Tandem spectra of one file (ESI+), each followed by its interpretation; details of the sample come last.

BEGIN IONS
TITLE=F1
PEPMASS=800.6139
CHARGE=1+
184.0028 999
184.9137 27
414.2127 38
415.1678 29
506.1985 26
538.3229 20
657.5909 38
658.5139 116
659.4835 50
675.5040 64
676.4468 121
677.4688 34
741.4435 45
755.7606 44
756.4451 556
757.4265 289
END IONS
Ion formula probably C45H87NO8P+. Retention 21.4 min.

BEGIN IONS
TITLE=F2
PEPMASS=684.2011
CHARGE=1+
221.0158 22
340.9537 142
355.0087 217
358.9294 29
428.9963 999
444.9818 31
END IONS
Likely siloxane background ion. This scan alone may not settle the call. Retention 21.5 min.

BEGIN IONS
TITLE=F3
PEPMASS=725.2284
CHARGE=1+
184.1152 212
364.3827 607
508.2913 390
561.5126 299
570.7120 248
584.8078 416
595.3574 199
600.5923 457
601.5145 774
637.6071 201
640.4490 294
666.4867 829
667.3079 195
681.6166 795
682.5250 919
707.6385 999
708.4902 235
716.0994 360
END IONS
Ion formula probably C33H41O18+. This scan alone may not settle the call. Much of the strong signal is not assigned to this ion. Retention 21.5 min.

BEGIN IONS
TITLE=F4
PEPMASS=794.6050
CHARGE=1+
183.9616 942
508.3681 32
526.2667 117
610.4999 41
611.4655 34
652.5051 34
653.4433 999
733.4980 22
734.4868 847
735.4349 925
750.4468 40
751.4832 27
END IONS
Ion formula probably C46H85NO7P+. This scan alone may not settle the call. Much of the strong signal is not assigned to this ion. Retention 21.6 min.

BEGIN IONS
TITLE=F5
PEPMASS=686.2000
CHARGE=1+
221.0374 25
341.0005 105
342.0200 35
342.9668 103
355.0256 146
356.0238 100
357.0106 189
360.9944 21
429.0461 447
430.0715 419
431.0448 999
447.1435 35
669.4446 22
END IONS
Likely siloxane background ion. This scan alone may not settle the call. Retention 21.7 min.

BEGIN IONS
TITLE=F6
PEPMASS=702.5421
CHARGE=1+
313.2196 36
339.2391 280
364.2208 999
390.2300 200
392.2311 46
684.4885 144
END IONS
Ion formula probably C39H77NO7P+. This scan alone may not settle the call. Retention 21.7 min.

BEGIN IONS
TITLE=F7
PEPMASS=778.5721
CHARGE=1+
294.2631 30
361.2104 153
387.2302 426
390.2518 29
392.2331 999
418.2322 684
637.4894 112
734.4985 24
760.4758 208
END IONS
Ion formula probably C45H81NO7P+. This scan alone may not settle the call. Retention 21.8 min.

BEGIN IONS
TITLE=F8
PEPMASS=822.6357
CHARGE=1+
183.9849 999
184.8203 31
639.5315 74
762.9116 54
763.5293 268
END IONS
Ion formula probably C48H89NO7P+. This scan alone may not settle the call. Much of the strong signal is not assigned to this ion. Retention 21.8 min.

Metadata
Source: Homo sapiens
Acquired on: LTQ Velos ETD
Sample: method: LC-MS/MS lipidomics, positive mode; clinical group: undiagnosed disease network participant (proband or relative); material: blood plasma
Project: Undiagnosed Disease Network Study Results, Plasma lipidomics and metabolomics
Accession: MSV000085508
